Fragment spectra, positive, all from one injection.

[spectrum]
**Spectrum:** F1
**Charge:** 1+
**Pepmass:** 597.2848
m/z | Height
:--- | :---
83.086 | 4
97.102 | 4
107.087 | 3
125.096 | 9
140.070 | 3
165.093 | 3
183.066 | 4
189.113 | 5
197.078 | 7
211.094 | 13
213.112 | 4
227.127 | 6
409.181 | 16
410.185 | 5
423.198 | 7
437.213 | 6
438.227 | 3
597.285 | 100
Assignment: By mass alone: 97.102 C7H13+, 83.086 C6H11+. No formula scored well. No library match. RT 4.6 min.

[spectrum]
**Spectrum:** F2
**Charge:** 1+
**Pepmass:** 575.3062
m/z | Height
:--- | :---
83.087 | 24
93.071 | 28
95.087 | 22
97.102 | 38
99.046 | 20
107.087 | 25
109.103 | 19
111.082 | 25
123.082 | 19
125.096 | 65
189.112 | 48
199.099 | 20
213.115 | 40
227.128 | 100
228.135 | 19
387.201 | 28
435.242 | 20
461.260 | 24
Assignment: Composition C28H47O12+; not identified further. This scan alone may not settle the call. RT 4.7 min.

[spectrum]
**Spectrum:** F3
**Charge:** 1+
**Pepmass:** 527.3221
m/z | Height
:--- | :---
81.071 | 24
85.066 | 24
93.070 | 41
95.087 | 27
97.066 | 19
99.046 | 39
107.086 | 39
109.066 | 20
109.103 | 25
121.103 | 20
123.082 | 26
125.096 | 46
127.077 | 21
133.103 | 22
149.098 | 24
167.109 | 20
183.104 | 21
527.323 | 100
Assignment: By mass alone: 107.086 C8H11+, 93.070 C7H9+. No formula scored well. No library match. RT 4.4 min.

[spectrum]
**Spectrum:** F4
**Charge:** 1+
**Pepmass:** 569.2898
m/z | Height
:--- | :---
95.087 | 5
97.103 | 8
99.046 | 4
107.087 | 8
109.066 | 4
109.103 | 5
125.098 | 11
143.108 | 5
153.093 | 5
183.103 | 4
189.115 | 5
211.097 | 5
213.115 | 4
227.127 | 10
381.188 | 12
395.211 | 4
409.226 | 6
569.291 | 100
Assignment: Tentative composition C27H46NaO11+. Another ion of the same compound would help confirm this. RT 4.5 min.

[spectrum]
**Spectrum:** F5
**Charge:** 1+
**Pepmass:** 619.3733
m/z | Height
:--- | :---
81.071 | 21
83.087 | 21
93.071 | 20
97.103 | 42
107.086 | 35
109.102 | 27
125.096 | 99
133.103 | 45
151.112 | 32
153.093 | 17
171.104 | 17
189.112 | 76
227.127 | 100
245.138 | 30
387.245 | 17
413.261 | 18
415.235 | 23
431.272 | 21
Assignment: By mass alone: 151.112 C10H15O+, 109.102 C8H13+, 107.086 C8H11+. No formula scored well. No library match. RT 4.7 min.

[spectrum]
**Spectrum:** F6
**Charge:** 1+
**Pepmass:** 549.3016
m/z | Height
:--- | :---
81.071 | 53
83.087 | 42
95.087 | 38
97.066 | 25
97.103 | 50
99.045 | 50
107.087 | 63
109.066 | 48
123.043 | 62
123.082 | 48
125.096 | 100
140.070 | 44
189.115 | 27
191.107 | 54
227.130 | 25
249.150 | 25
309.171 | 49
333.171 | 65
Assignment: Tentative composition C31H43F2O6+. Confidence 0.59. RT 4.6 min.
Fragment ions: 95.087 = C7H11+; 107.087 = C5H12FO+; 109.066 = C4H10FO2+; 123.043 = C7H7O2+; 227.130 = C9H20FO5+
Candidates for C31H42F2O6 [M+H]+, with the chance of each: CC1CC2C3CCC4=CC(=O)C=CC4(C)C3(F)C(O)CC2(C)C1(OC(=O)C1C(C)(C)C1(C)C)C(=O)OCCF: 0.38; something else: 0.62

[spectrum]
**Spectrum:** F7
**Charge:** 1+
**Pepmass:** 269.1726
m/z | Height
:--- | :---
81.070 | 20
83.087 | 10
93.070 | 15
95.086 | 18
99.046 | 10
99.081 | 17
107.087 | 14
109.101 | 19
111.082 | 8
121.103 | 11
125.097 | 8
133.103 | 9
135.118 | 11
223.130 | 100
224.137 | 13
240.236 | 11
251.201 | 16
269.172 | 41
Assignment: Precursor loses C2H6O to 223.130. By mass alone: 99.081 C6H11O+. No formula scored well. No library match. RT 4.5 min.

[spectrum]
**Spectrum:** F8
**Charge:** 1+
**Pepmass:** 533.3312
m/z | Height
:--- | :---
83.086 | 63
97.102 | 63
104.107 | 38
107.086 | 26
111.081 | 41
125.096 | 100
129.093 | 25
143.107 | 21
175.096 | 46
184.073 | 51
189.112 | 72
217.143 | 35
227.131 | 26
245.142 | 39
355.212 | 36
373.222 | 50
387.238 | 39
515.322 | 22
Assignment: Precursor loses H2O to 515.322. By mass alone: 143.107 C8H15O2+, 111.081 C7H11O+, 107.086 C8H11+, 104.107 C5H14NO+, 97.102 C7H13+, 83.086 C6H11+. Possible markers: 104.107 (choline). No formula scored well. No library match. RT 4.5 min.

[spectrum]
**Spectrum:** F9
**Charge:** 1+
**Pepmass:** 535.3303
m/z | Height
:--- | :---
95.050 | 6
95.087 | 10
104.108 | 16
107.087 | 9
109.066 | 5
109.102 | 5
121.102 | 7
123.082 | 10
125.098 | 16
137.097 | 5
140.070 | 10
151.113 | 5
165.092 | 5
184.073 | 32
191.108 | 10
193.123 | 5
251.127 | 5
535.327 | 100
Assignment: By mass alone: 165.092 C10H13O2+, 109.102 C8H13+, 95.050 C6H7O+. No formula scored well. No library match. RT 4.6 min.

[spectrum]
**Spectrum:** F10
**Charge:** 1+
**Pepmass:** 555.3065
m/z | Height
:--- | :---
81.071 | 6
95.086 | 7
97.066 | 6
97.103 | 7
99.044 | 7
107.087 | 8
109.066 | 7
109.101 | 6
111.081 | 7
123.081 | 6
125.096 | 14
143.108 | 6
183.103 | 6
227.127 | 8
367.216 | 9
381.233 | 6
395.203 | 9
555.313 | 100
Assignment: By mass alone: 111.081 C7H11O+, 109.101 C8H13+, 109.066 C7H9O+, 99.044 C5H7O2+, 95.086 C7H11+, 81.071 C6H9+. No formula scored well. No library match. RT 4.5 min.

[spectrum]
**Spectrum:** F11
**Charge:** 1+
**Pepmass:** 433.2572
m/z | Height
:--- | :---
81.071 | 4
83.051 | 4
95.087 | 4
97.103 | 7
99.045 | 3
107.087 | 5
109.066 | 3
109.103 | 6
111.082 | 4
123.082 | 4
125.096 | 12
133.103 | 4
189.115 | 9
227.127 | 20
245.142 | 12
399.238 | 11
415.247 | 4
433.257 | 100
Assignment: Precursor loses H2O to 415.247. No formula scored well. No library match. RT 4.5 min.

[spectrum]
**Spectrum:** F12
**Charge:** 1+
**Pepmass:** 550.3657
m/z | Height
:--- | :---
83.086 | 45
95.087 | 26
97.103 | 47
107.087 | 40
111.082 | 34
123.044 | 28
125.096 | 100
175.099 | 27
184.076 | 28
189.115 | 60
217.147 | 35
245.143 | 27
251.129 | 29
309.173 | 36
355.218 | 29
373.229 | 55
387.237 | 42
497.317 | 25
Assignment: By mass alone: 83.086 C6H11+. No formula scored well. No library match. RT 4.5 min.

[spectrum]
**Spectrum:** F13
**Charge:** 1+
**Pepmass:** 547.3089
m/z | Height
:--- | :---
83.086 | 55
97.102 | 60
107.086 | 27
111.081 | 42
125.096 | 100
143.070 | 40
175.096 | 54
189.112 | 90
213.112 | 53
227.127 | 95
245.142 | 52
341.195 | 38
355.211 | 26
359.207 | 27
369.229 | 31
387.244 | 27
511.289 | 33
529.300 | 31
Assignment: Tentative composition C27H47O11+. RT 4.5 min.
Fragment ions: 83.086 = C6H11+; 97.102 = C7H13+; 107.086 = C8H11+; 111.081 = C7H11O+; 143.070 = C7H11O3+; 175.096 = C8H15O4+; 189.112 = C9H17O4+; 213.112 = C11H17O4+; 227.127 = C12H19O4+; 341.195 = C18H29O6+; 355.211 = C19H31O6+ (loss of C8H16O5); 359.207 = C18H31O7+ (loss of C9H16O4); 369.229 = C20H33O6+ (loss of C7H14O5); 511.289 = C27H43O9+ (loss of 2 H2O); 529.300 = C27H45O10+ (loss of H2O)

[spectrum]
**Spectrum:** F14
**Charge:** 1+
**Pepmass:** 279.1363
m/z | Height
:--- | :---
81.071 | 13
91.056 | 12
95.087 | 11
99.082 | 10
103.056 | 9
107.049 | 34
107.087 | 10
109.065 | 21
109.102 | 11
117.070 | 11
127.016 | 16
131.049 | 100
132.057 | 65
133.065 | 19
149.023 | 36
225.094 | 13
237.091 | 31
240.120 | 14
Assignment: Precursor loses C3H6 to 237.091. By mass alone: 117.070 C9H9+, 109.102 C8H13+, 109.065 C7H9O+, 107.049 C7H7O+. No formula scored well. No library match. RT 4.4 min.

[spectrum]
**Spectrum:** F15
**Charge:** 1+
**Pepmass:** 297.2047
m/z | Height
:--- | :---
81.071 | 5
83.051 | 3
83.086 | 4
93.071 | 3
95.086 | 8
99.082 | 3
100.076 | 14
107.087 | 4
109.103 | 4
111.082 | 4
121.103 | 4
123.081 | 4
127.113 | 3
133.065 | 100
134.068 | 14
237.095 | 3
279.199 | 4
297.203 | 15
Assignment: Tentative composition C17H29O4+. Another ion of the same compound would help confirm this. Confidence 0.78. RT 4.6 min.
Fragment ions: 95.086 = C7H11+; 133.065 = C9H9O+ (loss of C8H20O3); 297.203 = precursor

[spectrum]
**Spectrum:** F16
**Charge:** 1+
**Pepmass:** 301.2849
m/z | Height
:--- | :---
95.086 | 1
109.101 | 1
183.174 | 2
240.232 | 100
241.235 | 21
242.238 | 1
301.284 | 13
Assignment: [M+H]+ of C17H36N2O2; probably lauramidopropyl dimethylamine oxide, CCCCCCCCCCCC(=O)NCCC[N+](C)(C)[O-] or a near isomer. Confidence 0.76. RT 4.4 min.
Fragment ions: 240.232 = C15H30NO+ (loss of C2H7NO); 301.284 = precursor
Candidates for C17H36N2O2 [M+H]+, with the chance of each: lauramidopropyl dimethylamine oxide, CCCCCCCCCCCC(=O)NCCC[N+](C)(C)[O-]: 0.76; something else: 0.24

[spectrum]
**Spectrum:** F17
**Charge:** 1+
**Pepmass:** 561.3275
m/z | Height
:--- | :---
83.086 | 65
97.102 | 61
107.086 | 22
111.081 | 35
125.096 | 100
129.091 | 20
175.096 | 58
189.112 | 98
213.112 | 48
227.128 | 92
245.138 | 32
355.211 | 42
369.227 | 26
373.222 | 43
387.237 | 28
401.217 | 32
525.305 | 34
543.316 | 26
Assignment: Tentative composition C28H49O11+. RT 4.7 min.
Fragment ions: 83.086 = C6H11+; 97.102 = C7H13+; 107.086 = C8H11+; 111.081 = C7H11O+; 129.091 = C7H13O2+; 175.096 = C8H15O4+; 189.112 = C9H17O4+; 213.112 = C11H17O4+; 227.128 = C12H19O4+; 245.138 = C12H21O5+; 355.211 = C19H31O6+; 369.227 = C20H33O6+ (loss of C8H16O5); 373.222 = C19H33O7+ (loss of C9H16O4); 387.237 = C20H35O7+ (loss of C8H14O4); 401.217 = C20H33O8+ (loss of C8H16O3); 525.305 = C28H45O9+ (loss of 2 H2O); 543.316 = C28H47O10+ (loss of H2O)

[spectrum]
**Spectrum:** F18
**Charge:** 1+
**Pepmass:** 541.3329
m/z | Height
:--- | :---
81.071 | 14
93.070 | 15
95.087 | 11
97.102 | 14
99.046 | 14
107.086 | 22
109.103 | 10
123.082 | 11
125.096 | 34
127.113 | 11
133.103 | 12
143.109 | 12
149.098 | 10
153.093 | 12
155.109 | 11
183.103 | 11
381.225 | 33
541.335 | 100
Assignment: Tentative composition C27H50NaO9+. Another ion of the same compound would help confirm this. RT 4.6 min.

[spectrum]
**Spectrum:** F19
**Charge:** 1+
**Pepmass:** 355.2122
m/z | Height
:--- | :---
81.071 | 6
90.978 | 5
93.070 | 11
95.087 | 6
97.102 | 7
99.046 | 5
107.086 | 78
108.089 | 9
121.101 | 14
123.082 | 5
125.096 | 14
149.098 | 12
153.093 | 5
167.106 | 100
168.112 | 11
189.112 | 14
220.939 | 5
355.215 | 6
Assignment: Ion C19H31O6+, likely [M+H]+ of C19H30O6; structure open. Confidence 0.87. RT 4.4 min.
Fragment ions: 93.070 = C7H9+; 97.102 = C7H13+; 107.086 = C8H11+; 121.101 = C9H13+; 167.106 = C10H15O2+ (loss of C9H16O4); 189.112 = C9H17O4+ (loss of C10H14O2); 355.215 = precursor

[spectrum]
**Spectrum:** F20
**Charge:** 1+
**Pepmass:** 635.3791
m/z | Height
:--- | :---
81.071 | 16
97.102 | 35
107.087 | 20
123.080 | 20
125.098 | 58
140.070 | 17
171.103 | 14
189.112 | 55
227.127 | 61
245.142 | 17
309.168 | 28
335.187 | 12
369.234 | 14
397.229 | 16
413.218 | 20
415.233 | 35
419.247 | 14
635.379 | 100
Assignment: By mass alone: 97.102 C7H13+. No formula scored well. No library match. RT 4.4 min.

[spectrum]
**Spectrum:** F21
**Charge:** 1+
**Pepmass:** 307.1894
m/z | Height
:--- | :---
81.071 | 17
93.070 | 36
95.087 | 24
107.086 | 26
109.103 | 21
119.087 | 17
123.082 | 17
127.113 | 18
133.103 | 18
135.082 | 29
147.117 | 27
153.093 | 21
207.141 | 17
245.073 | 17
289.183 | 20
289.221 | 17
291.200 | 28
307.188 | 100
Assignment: By mass alone: 147.117 C11H15+, 107.086 C8H11+, 93.070 C7H9+. No formula scored well. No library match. RT 4.6 min.

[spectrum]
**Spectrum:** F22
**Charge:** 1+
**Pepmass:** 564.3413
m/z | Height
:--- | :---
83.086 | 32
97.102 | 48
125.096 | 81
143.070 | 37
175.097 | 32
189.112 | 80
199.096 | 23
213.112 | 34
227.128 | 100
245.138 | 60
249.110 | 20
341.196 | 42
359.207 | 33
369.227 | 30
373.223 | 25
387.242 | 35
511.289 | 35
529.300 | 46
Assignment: By mass alone: 97.102 C7H13+, 83.086 C6H11+. No formula scored well. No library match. RT 4.5 min.

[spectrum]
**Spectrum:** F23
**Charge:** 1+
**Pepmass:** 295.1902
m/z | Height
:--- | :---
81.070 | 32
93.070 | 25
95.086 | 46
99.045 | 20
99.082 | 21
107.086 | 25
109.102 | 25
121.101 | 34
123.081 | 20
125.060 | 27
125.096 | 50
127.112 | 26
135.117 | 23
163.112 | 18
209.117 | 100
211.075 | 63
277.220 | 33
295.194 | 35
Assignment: Ion C17H27O4+, likely [M+H]+ of C17H26O4; structure open. Confidence 0.80. RT 4.4 min.
Fragment ions: 81.070 = C6H9+; 93.070 = C7H9+; 95.086 = C7H11+; 99.045 = C5H7O2+ (loss of C12H20O2); 107.086 = C8H11+ (loss of C9H16O4); 109.102 = C8H13+ (loss of C9H14O4); 121.101 = C9H13+ (loss of C8H14O4); 125.060 = C7H9O2+ (loss of C10H18O2); 127.112 = C8H15O+ (loss of C9H12O3); 135.117 = C10H15+ (loss of C7H12O4); 163.112 = C11H15O+ (loss of C6H12O3); 209.117 = C12H17O3+ (loss of C5H10O); 295.194 = precursor

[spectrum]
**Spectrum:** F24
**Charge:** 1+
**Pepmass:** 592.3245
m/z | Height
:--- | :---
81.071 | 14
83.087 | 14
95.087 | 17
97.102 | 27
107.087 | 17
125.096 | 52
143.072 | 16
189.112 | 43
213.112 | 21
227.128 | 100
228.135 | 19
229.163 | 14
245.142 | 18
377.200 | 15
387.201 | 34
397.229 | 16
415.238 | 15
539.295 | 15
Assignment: By mass alone: 97.102 C7H13+. No formula scored well. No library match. RT 4.7 min.

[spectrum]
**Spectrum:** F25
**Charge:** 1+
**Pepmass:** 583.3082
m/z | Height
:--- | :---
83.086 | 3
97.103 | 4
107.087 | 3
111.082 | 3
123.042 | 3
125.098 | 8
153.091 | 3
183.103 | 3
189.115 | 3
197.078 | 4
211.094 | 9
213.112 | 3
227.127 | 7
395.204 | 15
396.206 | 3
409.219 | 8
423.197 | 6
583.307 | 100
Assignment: Tentative composition C28H48NaO11+. Confidence 0.57. RT 4.7 min.
Fragment ions: 83.086 = C6H11+; 123.042 = C5H8NaO2+; 153.091 = C9H13O2+; 197.078 = C8H14NaO4+; 211.094 = C9H16NaO4+; 213.112 = C11H17O4+; 227.127 = C12H19O4+; 395.204 = C19H32NaO7+ (loss of C9H16O4); 409.219 = C20H34NaO7+ (loss of C8H14O4); 583.307 = precursor

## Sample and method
Source given for the study: drinking fountain
Acquired on: Q Exactive
Preparation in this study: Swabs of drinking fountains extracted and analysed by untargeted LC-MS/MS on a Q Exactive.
Sample metadata: material: drinking fountain swab; setting: public drinking fountain
Dataset: Wide MS Course Human Habitat Group 5
MassIVE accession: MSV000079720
